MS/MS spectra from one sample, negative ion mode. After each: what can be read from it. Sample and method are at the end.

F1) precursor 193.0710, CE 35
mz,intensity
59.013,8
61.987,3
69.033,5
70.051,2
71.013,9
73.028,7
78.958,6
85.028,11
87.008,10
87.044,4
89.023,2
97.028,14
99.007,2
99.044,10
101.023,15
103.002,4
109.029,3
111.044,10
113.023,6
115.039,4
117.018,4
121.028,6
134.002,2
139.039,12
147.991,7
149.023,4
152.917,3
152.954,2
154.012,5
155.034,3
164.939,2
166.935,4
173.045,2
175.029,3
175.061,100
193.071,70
Losses from the precursor: H2O to 175.061, 3 H2O to 139.039. Formula: undetermined. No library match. Observed at 758 s.

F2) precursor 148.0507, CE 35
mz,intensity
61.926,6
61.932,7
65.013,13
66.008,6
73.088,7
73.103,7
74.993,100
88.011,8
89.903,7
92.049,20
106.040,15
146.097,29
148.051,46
Losses from the precursor: C2H2O to 106.040. Formula: undetermined. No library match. Observed at 765 s.

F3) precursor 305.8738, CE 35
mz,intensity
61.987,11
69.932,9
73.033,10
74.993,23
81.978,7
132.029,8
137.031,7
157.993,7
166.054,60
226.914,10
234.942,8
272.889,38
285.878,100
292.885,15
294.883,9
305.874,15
Likely inorganic or metal-containing ion. Observed at 794 s.

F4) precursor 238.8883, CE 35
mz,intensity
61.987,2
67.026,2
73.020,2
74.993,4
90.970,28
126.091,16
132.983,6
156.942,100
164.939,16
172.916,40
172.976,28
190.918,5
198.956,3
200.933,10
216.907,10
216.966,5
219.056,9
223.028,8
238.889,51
Likely inorganic or metal-containing ion. Observed at 800 s.

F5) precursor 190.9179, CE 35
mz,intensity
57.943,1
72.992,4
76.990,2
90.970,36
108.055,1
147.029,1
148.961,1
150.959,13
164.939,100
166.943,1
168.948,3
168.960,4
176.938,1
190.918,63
Likely inorganic or metal-containing ion. Observed at 800 s.

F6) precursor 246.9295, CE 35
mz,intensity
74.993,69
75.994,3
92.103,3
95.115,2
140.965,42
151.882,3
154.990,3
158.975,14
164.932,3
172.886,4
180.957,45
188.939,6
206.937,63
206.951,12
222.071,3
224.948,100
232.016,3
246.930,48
Likely inorganic or metal-containing ion. Observed at 803 s.

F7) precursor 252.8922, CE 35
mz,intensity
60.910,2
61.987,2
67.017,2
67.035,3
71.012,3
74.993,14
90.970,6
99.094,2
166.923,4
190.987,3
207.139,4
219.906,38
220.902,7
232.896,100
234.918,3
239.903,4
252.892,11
Likely inorganic or metal-containing ion. Observed at 809 s.

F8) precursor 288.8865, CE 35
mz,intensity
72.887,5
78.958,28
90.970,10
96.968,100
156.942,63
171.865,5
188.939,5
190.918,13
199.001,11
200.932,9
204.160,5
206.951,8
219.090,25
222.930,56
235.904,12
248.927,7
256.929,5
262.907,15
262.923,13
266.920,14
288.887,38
Likely inorganic or metal-containing ion. Observed at 827 s.

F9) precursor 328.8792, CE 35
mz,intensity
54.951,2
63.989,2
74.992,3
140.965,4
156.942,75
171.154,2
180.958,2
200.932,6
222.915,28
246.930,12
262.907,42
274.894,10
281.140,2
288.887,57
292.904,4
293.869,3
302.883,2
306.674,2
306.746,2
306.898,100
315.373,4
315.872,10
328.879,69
Likely inorganic or metal-containing ion. Observed at 830 s.

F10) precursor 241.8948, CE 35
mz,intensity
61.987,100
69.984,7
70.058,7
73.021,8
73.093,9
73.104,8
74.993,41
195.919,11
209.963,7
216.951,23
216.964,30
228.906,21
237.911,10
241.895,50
Likely inorganic or metal-containing ion. Observed at 845 s.

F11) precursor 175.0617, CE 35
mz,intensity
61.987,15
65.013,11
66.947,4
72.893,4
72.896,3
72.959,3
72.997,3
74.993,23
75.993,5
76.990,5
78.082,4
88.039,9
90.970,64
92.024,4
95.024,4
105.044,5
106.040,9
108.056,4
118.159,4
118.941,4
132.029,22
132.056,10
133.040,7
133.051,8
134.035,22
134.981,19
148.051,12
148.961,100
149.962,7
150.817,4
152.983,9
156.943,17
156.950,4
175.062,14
Best ion formula, uncertain: C7H11O5-. A better scan would help confirm this. Some main peaks are unassigned, so the spectrum may be mixed. Observed at 847 s.

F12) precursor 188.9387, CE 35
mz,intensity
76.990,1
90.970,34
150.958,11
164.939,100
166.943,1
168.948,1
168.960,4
Likely inorganic or metal-containing ion. The spectrum may be mixed. Observed at 850 s.

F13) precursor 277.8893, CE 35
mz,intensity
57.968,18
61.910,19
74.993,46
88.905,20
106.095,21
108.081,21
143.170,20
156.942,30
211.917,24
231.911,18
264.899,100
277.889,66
Likely inorganic or metal-containing ion. Observed at 852 s.

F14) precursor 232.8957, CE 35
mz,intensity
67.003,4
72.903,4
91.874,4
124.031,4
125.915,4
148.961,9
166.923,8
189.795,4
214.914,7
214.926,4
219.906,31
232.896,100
Likely inorganic or metal-containing ion. Observed at 853 s.

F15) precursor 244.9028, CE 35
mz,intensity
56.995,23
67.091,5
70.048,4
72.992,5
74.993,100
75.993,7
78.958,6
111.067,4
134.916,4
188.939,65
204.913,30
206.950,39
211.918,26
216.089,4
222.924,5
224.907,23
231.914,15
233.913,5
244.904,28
Likely inorganic or metal-containing ion. Observed at 863 s.

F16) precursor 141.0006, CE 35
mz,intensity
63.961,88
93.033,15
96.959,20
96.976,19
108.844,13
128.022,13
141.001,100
Likely inorganic or metal-containing ion. Observed at 872 s.

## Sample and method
Acquired on: Q Exactive
Run details: setting: Puget Sound seawater, 8 m depth, summer; material: marine particulate matter on filter; dose: 90 nM; treatment: 13C7,15N-labelled homarine; method: HILIC negative mode DDA; time: 24 hours; latitude and longitude as deposited: 48.15 N, 123.01 W
Data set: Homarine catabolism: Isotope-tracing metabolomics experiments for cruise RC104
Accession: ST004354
